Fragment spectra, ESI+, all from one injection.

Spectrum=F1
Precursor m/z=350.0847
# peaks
350.083, 100 "C14H17NNaO8+ precursor"
174.051, 43 "C8H9NNaO2+"
199.019, 3 "C6H8NaO6+"
222.000, 3
152.065, 2
175.049, 2
125.065, 2
174.020, 1
214.104, 1
299.982, 1
325.042, 1
333.312, 1
241.110, 1
243.135, 1
ID: [M+Na]+ of C14H17NO8; probably Acetaminophen glucuronide, CC(=O)Nc1ccc(OC2OC(C(=O)O)C(O)C(O)C2O)cc1 or a near isomer. Class: Organooxygen compounds. A better scan would help confirm this. Elutes at 35 s.
Possible structures for C14H17NO8 [M+Na]+ (probability): Acetaminophen glucuronide, CC(=O)Nc1ccc(OC2OC(C(=O)O)C(O)C(O)C2O)cc1: 0.83; other: 0.17

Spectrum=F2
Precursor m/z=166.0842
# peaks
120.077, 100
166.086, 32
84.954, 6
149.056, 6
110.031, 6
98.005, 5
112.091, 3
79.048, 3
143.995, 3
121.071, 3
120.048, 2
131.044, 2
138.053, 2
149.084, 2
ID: Tentative composition C9H12NO2+. A better scan would help confirm this. Elutes at 41 s.

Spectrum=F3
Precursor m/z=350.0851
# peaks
350.085, 100 "C14H17NNaO8+ precursor"
174.051, 57 "C8H9NNaO2+"
175.053, 6
152.067, 4 "C6H11NNaO2+"
199.019, 3 "C6H8NaO6+"
192.066, 3 "C10H10NO3+"
288.988, 1
325.052, 1
ID: [M+Na]+ of C14H17NO8; probably Acetaminophen glucuronide, CC(=O)Nc1ccc(OC2OC(C(=O)O)C(O)C(O)C2O)cc1 or a near isomer. Class: Organooxygen compounds. Elutes at 34 s.
Possible structures for C14H17NO8 [M+Na]+ (probability): Acetaminophen glucuronide, CC(=O)Nc1ccc(OC2OC(C(=O)O)C(O)C(O)C2O)cc1: 0.88; other: 0.12

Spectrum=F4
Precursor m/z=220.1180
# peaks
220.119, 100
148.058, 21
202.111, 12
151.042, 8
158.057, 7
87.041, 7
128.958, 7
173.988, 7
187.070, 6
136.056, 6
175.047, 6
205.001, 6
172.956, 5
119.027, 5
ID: The ion is C10H14N5O+. A better scan would help confirm this. Elutes at 23 s.

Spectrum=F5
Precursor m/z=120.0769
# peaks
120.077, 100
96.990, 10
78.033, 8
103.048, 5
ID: Tentative composition C3H10N3O2+. A better scan would help confirm this. Elutes at 38 s.

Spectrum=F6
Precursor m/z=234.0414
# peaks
217.016, 100 "C8H9O5S+ loss of NH3"
137.056, 69
234.041, 52 "C8H12NO5S+ precursor"
211.944, 10
120.051, 6
154.081, 6
219.020, 6
196.973, 4
174.994, 4
ID: The ion is C8H12NO5S+. Class: Organic sulfuric acids and derivatives. A better scan would help confirm this. Elutes at 25 s.

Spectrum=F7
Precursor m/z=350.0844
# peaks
350.084, 100 "C14H17NNaO8+ precursor"
174.051, 56 "C8H9NNaO2+"
192.059, 3
175.056, 3
152.085, 2
199.021, 2
176.068, 2
305.028, 2
153.069, 2
167.053, 1
173.994, 1
173.075, 1
192.958, 1
182.014, 1
ID: [M+Na]+ of C14H17NO8; probably Acetaminophen glucuronide, CC(=O)Nc1ccc(OC2OC(C(=O)O)C(O)C(O)C2O)cc1 or a near isomer. Elutes at 33 s.
Possible structures for C14H17NO8 [M+Na]+ (probability): Acetaminophen glucuronide, CC(=O)Nc1ccc(OC2OC(C(=O)O)C(O)C(O)C2O)cc1: 0.87; other: 0.13

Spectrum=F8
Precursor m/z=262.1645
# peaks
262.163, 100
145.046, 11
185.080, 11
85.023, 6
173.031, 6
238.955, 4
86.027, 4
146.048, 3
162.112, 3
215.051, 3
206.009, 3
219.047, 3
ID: Tentative composition C12H24NO5+. A better scan would help confirm this. Elutes at 31 s.

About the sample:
Organism or sample type: Homo sapiens
MS platform: maXis
Run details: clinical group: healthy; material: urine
Title: DrugMetabolism
